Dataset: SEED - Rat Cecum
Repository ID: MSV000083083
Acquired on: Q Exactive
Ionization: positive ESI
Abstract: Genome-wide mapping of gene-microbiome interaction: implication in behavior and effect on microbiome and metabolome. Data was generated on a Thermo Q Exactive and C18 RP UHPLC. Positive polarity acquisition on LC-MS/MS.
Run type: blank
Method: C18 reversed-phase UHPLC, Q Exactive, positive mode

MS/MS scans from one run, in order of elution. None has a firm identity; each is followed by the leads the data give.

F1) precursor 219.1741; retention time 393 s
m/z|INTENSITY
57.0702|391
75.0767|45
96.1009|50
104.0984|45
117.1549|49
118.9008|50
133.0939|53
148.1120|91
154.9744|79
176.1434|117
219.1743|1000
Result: Ion formula C15H23O+; adduct and structure open. This scan alone may not settle the call.

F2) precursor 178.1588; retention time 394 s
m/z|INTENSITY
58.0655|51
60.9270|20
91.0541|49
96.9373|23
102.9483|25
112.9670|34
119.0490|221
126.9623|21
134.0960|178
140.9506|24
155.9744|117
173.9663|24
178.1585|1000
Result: Tentative composition C12H20N+.

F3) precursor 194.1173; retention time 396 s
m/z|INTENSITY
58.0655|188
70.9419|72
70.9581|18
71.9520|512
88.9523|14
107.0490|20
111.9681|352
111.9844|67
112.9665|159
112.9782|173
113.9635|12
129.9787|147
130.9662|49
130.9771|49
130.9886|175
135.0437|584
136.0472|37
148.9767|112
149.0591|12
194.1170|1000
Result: Ion C11H16NO2+, likely [M]+ of C11H16NO2; structure open.
